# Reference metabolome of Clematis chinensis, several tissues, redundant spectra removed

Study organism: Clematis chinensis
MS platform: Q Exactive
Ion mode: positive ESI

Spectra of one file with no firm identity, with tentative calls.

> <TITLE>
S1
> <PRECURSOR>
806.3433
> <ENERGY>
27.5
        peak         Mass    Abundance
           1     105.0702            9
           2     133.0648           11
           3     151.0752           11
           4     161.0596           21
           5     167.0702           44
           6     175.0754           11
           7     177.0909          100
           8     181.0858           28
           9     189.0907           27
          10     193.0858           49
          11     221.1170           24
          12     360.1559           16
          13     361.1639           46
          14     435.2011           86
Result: By mass alone: 105.0702 C8H9+.

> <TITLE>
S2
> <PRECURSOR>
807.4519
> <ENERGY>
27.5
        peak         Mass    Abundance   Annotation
           1      69.0342           27     C4H5O+
           2      81.0341           12     C5H5O+
           3      81.0705           13      C6H9+
           4      85.0289          100    C4H5O2+
           5      93.0703           12      C7H9+
           6      95.0859           12     C7H11+
           7      97.0288           30    C5H5O2+
           8     105.0701           13      C8H9+
           9     107.0858           20     C8H11+
          10     109.1014           15     C8H13+
          11     127.0390           27    C6H7O3+
          12     145.0495           33    C6H9O4+
          13     423.3247           14  C29H43O2+
          14     483.3467           38  C31H47O4+
Result: Likely formula C43H66O14 ([M+H]+, ion C43H67O14+). Confidence 0.84.

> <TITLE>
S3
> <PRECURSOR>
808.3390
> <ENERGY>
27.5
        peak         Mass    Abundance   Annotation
           1      89.0390           10      C7H5+
           2     117.0336           31     C8H5O+
           3     119.0493            8     C8H7O+
           4     137.0595           10    C8H9O2+
           5     145.0282           81    C9H5O2+
           6     149.0595           15    C9H9O2+
           7     175.0387            7   C10H7O3+
           8     177.0544          100   C10H9O3+
           9     179.0700            8  C10H11O3+
          10     201.0544           17   C12H9O3+
          11     243.1125            7
          12     325.1064           18  C19H17O5+
          13     337.1064            8  C20H17O5+
          14     355.1170           22  C20H19O6+
Result: Ion formula probably C39H54NO17+. The call may need more than this one scan. Confidence 0.53.

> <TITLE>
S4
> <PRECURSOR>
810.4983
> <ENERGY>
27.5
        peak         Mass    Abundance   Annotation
           1      67.0549           13      C5H7+
           2      70.0658          100     C4H8N+
           3      79.0548           10      C6H7+
           4      81.0704           10      C6H9+
           5      93.0703           11      C7H9+
           6      95.0859            7     C7H11+
           7      96.0811            7    C6H10N+
           8     254.1744            9 C14H24NO3+
           9     296.1849            9 C16H26NO4+
          10     314.1953           12 C16H28NO5+
          11     388.2320           14 C19H34NO7+
          12     648.4456           88
          13     649.4491            8
          14     810.4986           52 C43H72NO13+ (precursor)
Result: Ion formula probably C43H72NO13+. Confidence 0.63.

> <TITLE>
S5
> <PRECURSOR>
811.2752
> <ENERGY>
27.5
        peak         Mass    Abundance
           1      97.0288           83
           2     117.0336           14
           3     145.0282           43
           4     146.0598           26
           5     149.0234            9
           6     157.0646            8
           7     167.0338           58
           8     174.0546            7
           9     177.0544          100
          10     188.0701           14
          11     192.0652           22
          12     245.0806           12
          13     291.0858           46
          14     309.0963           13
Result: By mass alone: 97.0288 C5H5O2+.

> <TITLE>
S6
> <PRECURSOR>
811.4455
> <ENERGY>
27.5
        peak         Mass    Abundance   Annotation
           1      69.0342           31     C4H5O+
           2      81.0340           11     C5H5O+
           3      85.0289          100    C4H5O2+
           4      97.0288           34    C5H5O2+
           5     105.0701           11      C8H9+
           6     127.0390           26    C6H7O3+
           7     127.1117           12    C8H15O+
           8     131.0854           12    C10H11+
           9     145.0493           27    C6H9O4+
          10     223.1476           11    C17H19+
          11     391.2985           13   C28H39O+
          12     409.3094           29  C28H41O2+
          13     427.3201           41  C28H43O3+
          14     487.3413           25  C30H47O5+
Result: Ion formula probably C42H67O15+. Confidence 0.85.

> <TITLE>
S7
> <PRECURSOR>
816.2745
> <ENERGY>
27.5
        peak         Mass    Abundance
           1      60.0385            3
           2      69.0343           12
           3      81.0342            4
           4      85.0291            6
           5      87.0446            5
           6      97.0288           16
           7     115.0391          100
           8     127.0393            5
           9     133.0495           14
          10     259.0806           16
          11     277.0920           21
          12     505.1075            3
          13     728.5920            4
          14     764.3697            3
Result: By mass alone: 127.0393 C6H7O3+, 115.0391 C5H7O3+, 97.0288 C5H5O2+, 87.0446 C4H7O2+, 85.0291 C4H5O2+, 69.0343 C4H5O+.

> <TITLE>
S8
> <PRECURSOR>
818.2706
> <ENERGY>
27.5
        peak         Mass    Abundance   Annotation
           1      71.0498           26     C4H7O+
           2      81.0341            7     C5H5O+
           3      85.0653            5     C5H9O+
           4      97.0288            4    C5H5O2+
           5     109.0286            4    C6H5O2+
           6     113.0599            5    C6H9O2+
           7     127.0755           14   C7H11O2+
           8     131.0703            7   C6H11O3+
           9     145.0858           82   C7H13O3+
          10     151.0389          100    C8H7O3+
          11     169.0494           12    C8H9O4+
          12     191.0907            6   C8H15O5+
          13     295.0807            7  C14H15O7+
          14     313.0913           13  C14H17O8+
Result: Likely formula C35H44O21 ([M+NH4]+, ion C35H48NO21+). Confidence 0.79.

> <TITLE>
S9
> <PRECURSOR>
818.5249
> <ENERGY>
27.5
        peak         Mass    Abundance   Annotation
           1      69.0342           17     C4H5O+
           2      81.0705           20      C6H9+
           3      85.0289          100    C4H5O2+
           4      95.0860           26     C7H11+
           5      97.0288           28    C5H5O2+
           6     107.0857           15     C8H11+
           7     109.1015           19     C8H13+
           8     121.1013           15     C9H13+
           9     127.0390           27    C6H7O3+
          10     145.0494           56    C6H9O4+
          11     163.0598           24   C6H11O5+
          12     191.1792           20    C14H23+
          13     383.3297           21   C27H43O+
          14     696.2766           19
Result: Likely formula C42H72O14 ([M+NH4]+, ion C42H76NO14+). Confidence 0.80.
Structure candidates for C42H72O14 [M+NH4]+, most likely first: CC(CCC(OC1OC(CO)C(O)C(OC2OC(CO)C(O)C(O)C2O)C1O)C(C)(C)O)C1CCC2(C)C3CC=C4C(CCC(O)C4(C)C)C3(C)C(O)CC12C, p=0.15 | none of these, p=0.85

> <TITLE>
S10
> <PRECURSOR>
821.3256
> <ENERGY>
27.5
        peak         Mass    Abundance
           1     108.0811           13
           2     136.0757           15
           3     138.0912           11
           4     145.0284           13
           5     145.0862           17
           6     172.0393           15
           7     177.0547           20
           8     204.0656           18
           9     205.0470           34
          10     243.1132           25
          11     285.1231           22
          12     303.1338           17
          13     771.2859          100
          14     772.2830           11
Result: By mass alone: 145.0862 C7H13O3+, 108.0811 C7H10N+.

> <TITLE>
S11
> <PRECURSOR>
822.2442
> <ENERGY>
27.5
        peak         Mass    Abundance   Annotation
           1      71.0498            6     C4H7O+
           2      81.0340            5     C5H5O+
           3     109.0286            3
           4     121.0285           68    C7H5O2+
           5     127.0753            4   C7H11O2+
           6     132.0443            8    C8H6NO+
           7     139.0388            4
           8     145.0857           14   C7H13O3+
           9     178.0496           61   C9H8NO3+
          10     206.0445          100  C10H8NO4+
          11     265.0703            5  C13H13O6+
          12     283.0807            5  C13H15O7+
          13     488.1179           19 C23H22NO11+
          14     822.2498            4 C37H44NO20+ (precursor)
Result: Ion formula probably C37H44NO20+. Confidence 0.59.

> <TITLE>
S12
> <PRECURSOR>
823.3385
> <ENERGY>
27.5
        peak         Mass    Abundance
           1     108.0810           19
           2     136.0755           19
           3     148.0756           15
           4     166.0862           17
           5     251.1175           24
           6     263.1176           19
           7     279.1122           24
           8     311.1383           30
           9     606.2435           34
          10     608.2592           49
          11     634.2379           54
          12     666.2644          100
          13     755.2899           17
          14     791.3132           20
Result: Precursor loses CH4O to 791.3132. By mass alone: 108.0810 C7H10N+.

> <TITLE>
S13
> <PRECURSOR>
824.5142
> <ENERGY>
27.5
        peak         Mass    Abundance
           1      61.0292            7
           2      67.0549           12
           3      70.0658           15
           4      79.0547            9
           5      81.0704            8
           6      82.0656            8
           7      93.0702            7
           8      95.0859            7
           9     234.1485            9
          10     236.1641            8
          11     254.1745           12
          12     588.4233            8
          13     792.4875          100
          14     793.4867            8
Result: Precursor loses CH4O to 792.4875. By mass alone: 95.0859 C7H11+, 93.0702 C7H9+, 82.0656 C5H8N+, 81.0704 C6H9+, 79.0547 C6H7+, 70.0658 C4H8N+, 67.0549 C5H7+, 61.0292 C2H5O2+.

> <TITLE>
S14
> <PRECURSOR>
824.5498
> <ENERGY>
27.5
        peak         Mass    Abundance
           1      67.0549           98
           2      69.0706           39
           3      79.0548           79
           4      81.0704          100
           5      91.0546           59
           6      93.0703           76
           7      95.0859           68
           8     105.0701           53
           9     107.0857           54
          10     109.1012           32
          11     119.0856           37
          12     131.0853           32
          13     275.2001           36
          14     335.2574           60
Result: By mass alone: 131.0853 C10H11+, 119.0856 C9H11+, 109.1012 C8H13+, 107.0857 C8H11+, 105.0701 C8H9+, 95.0859 C7H11+, 93.0703 C7H9+, 91.0546 C7H7+, 81.0704 C6H9+, 79.0548 C6H7+, 69.0706 C5H9+, 67.0549 C5H7+.

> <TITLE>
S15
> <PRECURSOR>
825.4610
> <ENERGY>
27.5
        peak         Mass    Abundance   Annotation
           1      69.0342           29     C4H5O+
           2      81.0704           18      C6H9+
           3      85.0289          100    C4H5O2+
           4      93.0702           15      C7H9+
           5      97.0287           35    C5H5O2+
           6     107.0857           21     C8H11+
           7     109.1013           20     C8H13+
           8     123.1168           15     C9H15+
           9     127.0389           27    C6H7O3+
          10     145.0493           30    C6H9O4+
          11     299.2001           19  C20H27O2+
          12     405.3148           16   C29H41O+
          13     423.3251           32  C29H43O2+
          14     483.3460           24  C31H47O4+
Result: Ion formula probably C43H69O15+. Confidence 0.80.

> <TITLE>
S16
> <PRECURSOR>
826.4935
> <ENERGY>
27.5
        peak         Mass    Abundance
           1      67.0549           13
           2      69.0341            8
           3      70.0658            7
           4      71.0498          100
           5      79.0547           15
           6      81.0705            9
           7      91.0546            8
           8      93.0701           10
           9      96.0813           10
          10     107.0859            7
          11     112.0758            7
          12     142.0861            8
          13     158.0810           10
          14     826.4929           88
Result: By mass alone: 112.0758 C6H10NO+, 107.0859 C8H11+, 96.0813 C6H10N+, 93.0701 C7H9+, 91.0546 C7H7+, 81.0705 C6H9+, 79.0547 C6H7+, 71.0498 C4H7O+, 70.0658 C4H8N+, 69.0341 C4H5O+, 67.0549 C5H7+.

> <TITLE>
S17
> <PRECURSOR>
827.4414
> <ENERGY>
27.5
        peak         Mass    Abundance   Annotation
           1      69.0342           34     C4H5O+
           2      81.0341           11     C5H5O+
           3      81.0704           10      C6H9+
           4      85.0289          100    C4H5O2+
           5      97.0288           35    C5H5O2+
           6     105.0699           10      C8H9+
           7     109.0284           11    C6H5O2+
           8     127.0389           28    C6H7O3+
           9     131.0853           11    C10H11+
          10     145.0493           30    C6H9O4+
          11     407.2931           22  C28H39O2+
          12     425.3045           35  C28H41O3+
          13     443.3144           21  C28H43O4+
          14     503.3362           31  C30H47O6+
Result: Likely formula C42H66O16 ([M+H]+, ion C42H67O16+). Confidence 0.74.

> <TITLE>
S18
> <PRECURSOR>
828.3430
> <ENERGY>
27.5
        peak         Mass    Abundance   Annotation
           1      95.0496           15     C6H7O+
           2     107.0492           15     C7H7O+
           3     151.0751           15   C9H11O2+
           4     153.0545           48    C8H9O3+
           5     167.0703          100   C9H11O3+
           6     175.0754           19  C11H11O2+
           7     187.0754           20  C12H11O2+
           8     325.1075           15  C19H17O5+
           9     337.1067           18  C20H17O5+
          10     339.1224           46  C20H19O5+
          11     341.1382           42  C20H21O5+
          12     355.1172           90  C20H19O6+
          13     357.1331           36  C20H21O6+
          14     369.1317           15
Result: Tentatively COc1cc(C(O)C(CO)Oc2c(OC)cc(C(O)C(CO)Oc3c(OC)cc(C4Oc5c(OC)cc(C=CCO)cc5C4CO)cc3OC)cc2OC)ccc1O or a related isomer (C42H50O16, [M+NH4]+). Confidence 0.51.
Structure candidates for C42H50O16 [M+NH4]+, most likely first: COc1cc(C(O)C(CO)Oc2c(OC)cc(C(O)C(CO)Oc3c(OC)cc(C4Oc5c(OC)cc(C=CCO)cc5C4CO)cc3OC)cc2OC)ccc1O, p=0.41 | Phyllostadimer A, COc1cc(C(O)C2COC(c3cc(OC)c(O)c(OC)c3)C(C3COC(C(O)c4ccc(O)c(OC)c4)COC3c3cc(OC)c(O)c(OC)c3)CO2)ccc1O, p=0.08 | none of these, p=0.51

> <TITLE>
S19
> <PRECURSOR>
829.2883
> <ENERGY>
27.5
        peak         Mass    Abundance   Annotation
           1     129.0550            1    C6H9O3+
           2     167.0709            1   C9H11O3+
           3     176.0441            1 C8H9NaO3+•
           4     185.0429            2 C6H10NaO5+
           5     205.0470           10 C9H10NaO4+
           6     367.1001            1 C15H20NaO9+
           7     421.1266            2 C22H22NaO7+
           8     425.1220            2
           9     439.1375            2
          10     440.1437            6 C22H25NaO8+•
          11     601.1896            2
          12     602.1902            2
          13     667.2370            7 C33H40NaO13+
          14     829.2872          100 C39H50NaO18+ (precursor)
Result: Tentatively COc1cc(C(O)C(CO)Oc2c(OC)cc(C3OCC4C(c5cc(OC)c(OC6OC(CO)C(O)C(O)C6O)c(OC)c5)OCC34)cc2OC)cc(OC)c1O or a related isomer (C39H50O18, [M+Na]+). Likely class: Lignan glycosides. Confidence 0.52.
Structure candidates for C39H50O18 [M+Na]+, most likely first: COc1cc(C2OCC3C(c4cc(OC)c(OC(CO)C(O)c5cc(OC)c(OC6OC(CO)C(O)C(O)C6O)c(OC)c5)c(OC)c4)OCC23)cc(OC)c1O, p=0.08 | COc1cc(C(O)C(CO)Oc2c(OC)cc(C3OCC4C(c5cc(OC)c(OC6OC(CO)C(O)C(O)C6O)c(OC)c5)OCC34)cc2OC)cc(OC)c1O, p=0.06 | none of these, p=0.86

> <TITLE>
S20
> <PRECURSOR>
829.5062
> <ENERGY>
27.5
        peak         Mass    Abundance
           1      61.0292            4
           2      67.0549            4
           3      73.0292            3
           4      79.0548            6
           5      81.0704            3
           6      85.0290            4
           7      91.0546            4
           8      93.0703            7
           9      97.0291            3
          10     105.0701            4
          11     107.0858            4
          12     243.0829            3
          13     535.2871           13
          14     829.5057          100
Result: By mass alone: 107.0858 C8H11+, 105.0701 C8H9+, 97.0291 C5H5O2+, 93.0703 C7H9+, 91.0546 C7H7+, 85.0290 C4H5O2+, 81.0704 C6H9+, 79.0548 C6H7+, 73.0292 C3H5O2+, 67.0549 C5H7+, 61.0292 C2H5O2+.

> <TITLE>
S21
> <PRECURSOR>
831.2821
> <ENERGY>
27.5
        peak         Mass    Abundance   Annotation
           1     175.0364          100  C8H8NaO3+
           2     204.0392            2
           3     205.0479            3
           4     438.1290            3
           5     439.1353            9
           6     440.1453            2
           7     453.1518           12 C23H26NaO8+
           8     467.1688            4
           9     483.1647            4
          10     605.1987            3
          11     636.2162           14 C32H37NaO12+•
          12     637.2242            4 C32H38NaO12+
          13     801.2672            3
          14     831.2817           90 C42H48NaO16+ (precursor)
Result: Likely formula C42H48O16 ([M+Na]+, ion C42H48NaO16+). Confidence 0.82.
Structure candidates for C42H48O16 [M+Na]+, most likely first: COc1cc(C(=O)C(CO)Oc2c(OC)cc(C3OCC4C(c5cc(OC)c(OC(CO)C(O)c6ccc(O)c(OC)c6)c(OC)c5)OCC34)cc2OC)ccc1O (in silico), p=0.07 | COc1cc(C(=O)C(CO)Oc2ccc(C(O)C(CO)Oc3c(OC)cc(C4OCC5C(c6cc(OC)c(O)c(OC)c6)OCC45)cc3OC)cc2OC)ccc1O (in silico), p=0.03 | COc1cc(C(=O)C(CO)Oc2c(OC)cc(C3OCC4C(c5cc(OC)c(OC(CO)C(O)c6cccc(O)c6OC)c(OC)c5)OCC34)cc2OC)ccc1O (in silico), p=0.03 | none of these, p=0.87

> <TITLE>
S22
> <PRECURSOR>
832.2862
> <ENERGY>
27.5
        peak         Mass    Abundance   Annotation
           1      71.0498           20     C4H7O+
           2      81.0341            5     C5H5O+
           3      85.0653            4     C5H9O+
           4      97.0288            4    C5H5O2+
           5     109.0287            4
           6     113.0599            4
           7     127.0754           11   C7H11O2+
           8     131.0703            5   C6H11O3+
           9     145.0858           61   C7H13O3+
          10     151.0389          100    C8H7O3+
          11     169.0494            9    C8H9O4+
          12     191.0912            5   C8H15O5+
          13     295.0807            5  C14H15O7+
          14     313.0912            8  C14H17O8+
Result: Ion formula probably C36H50NO21+. Confidence 0.82.

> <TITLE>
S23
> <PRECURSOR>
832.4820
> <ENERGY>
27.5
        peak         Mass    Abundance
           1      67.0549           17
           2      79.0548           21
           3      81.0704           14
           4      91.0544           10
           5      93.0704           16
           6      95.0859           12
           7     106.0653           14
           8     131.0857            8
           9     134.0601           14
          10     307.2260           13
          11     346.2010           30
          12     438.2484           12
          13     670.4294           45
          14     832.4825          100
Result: Precursor loses C6H10O5 to 670.4294. By mass alone: 131.0857 C10H11+, 106.0653 C7H8N+, 95.0859 C7H11+, 93.0704 C7H9+, 91.0544 C7H7+, 81.0704 C6H9+, 79.0548 C6H7+, 67.0549 C5H7+.

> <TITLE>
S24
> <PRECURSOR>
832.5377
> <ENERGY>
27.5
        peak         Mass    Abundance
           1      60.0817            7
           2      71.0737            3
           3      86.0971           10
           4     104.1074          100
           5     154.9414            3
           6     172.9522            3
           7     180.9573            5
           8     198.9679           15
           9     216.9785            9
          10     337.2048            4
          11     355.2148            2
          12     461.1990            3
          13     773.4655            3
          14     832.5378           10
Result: By mass alone: 104.1074 C5H14NO+, 86.0971 C5H12N+.

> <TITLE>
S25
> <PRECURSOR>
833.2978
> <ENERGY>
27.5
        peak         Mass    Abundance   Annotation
           1      81.0706            2
           2     137.0601            3    C8H9O2+
           3     165.0909            9  C10H13O2+
           4     205.0469           59 C9H10NaO4+
           5     218.0552            9 C10H11NaO4+•
           6     232.0702            8 C11H13NaO4+•
           7     271.0604            3  C15H11O5+
           8     410.1331            2
           9     415.1358            6 C20H24NaO8+
          10     423.1423            5
          11     429.1504            9
          12     636.2202            3
          13     801.3033            2
          14     833.2966          100 C42H50NaO16+ (precursor)
Result: Likely formula C42H50O16 ([M+Na]+, ion C42H50NaO16+). Confidence 0.77.
Structure candidates for C42H50O16 [M+Na]+, most likely first: COc1cc(C(O)C(CO)Oc2c(OC)cc(C(O)C(CO)Oc3c(OC)cc(C4Oc5c(OC)cc(C=CCO)cc5C4CO)cc3OC)cc2OC)ccc1O, p=0.50 | COc1cc(C(O)C(CO)Oc2c(OC)cc(C3OCC4C(c5cc(OC)c(OC(CO)C(O)c6ccc(O)c(OC)c6)c(OC)c5)OCC34)cc2OC)ccc1O, p=0.05 | Phyllostadimer A, COc1cc(C(O)C2COC(c3cc(OC)c(O)c(OC)c3)C(C3COC(C(O)c4ccc(O)c(OC)c4)COC3c3cc(OC)c(O)c(OC)c3)CO2)ccc1O, p=0.04 | COc1cc(C(O)C(CO)Oc2c(OC)cc(C3OCC4C(c5cc(OC)c(OC(CO)C(O)c6cccc(O)c6OC)c(OC)c5)OCC34)cc2OC)ccc1O, p=0.04 | none of these, p=0.37

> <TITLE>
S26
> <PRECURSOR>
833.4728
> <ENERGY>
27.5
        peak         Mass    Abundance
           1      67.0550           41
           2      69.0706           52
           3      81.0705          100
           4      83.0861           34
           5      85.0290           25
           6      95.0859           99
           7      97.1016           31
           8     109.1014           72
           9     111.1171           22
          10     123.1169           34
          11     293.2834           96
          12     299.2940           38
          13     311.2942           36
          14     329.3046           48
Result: By mass alone: 123.1169 C9H15+, 111.1171 C8H15+, 109.1014 C8H13+, 97.1016 C7H13+, 95.0859 C7H11+, 85.0290 C4H5O2+, 83.0861 C6H11+, 81.0705 C6H9+, 69.0706 C5H9+, 67.0550 C5H7+.

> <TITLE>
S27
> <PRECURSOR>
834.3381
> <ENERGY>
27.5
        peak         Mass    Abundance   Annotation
           1      69.0342           17     C4H5O+
           2      85.0289           12    C4H5O2+
           3      97.0288           19    C5H5O2+
           4     115.0392          100    C5H7O3+
           5     137.0596           26    C8H9O2+
           6     151.0751           11   C9H11O2+
           7     161.0596           11   C10H9O2+
           8     163.0752           15  C10H11O2+
           9     175.0752           12  C11H11O2+
          10     189.0907           11  C12H13O2+
          11     203.0701           19  C12H11O3+
          12     245.0807           15  C14H13O4+
          13     263.0913           18  C14H15O5+
          14     331.1537           11  C19H23O5+
Result: Likely formula C37H52O20 ([M+NH4]+, ion C37H56NO20+). Confidence 0.74.

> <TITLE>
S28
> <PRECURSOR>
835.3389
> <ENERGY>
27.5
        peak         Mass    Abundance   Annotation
           1     166.0862           22  C9H12NO2+
           2     237.1019           18 C15H13N2O+
           3     249.1020           19 C16H13N2O+
           4     277.0967           18 C17H13N2O2+
           5     279.1125           16 C17H15N2O2+
           6     293.0917           38 C17H13N2O3+
           7     307.1075           16 C18H15N2O3+
           8     351.0974           38 C19H15N2O5+
           9     383.1232           18 C20H19N2O6+
          10     536.2012           15
          11     641.2592           27
          12     680.2433           34 C34H38N3O12+
          13     681.2511           18 C34H39N3O12+•
          14     713.2776          100 C35H43N3O13+•
Result: Likely formula C42H50N4O14 ([M+H]+, ion C42H51N4O14+). Likely class: Tetrapyrroles and derivatives. Confidence 0.81.

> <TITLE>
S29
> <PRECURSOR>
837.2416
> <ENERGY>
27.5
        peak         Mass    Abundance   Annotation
           1     137.0600            3    C8H9O2+
           2     151.0392            1    C8H7O3+
           3     177.0549            1   C10H9O3+
           4     191.0315            1  C8H8NaO4+
           5     213.0741            3 C8H14NaO5+
           6     271.0610            3  C15H11O5+
           7     297.0938            1 C12H18NaO7+
           8     335.0744            2 C14H16NaO8+
           9     357.1160            8 C14H22NaO9+
          10     476.6650            1
          11     503.1147            7 C22H24NaO12+
          12     525.1588            1
          13     669.1978            4
          14     837.2410          100 C36H46NaO21+ (precursor)
Result: Ion formula probably C36H46NaO21+. Confidence 0.59.
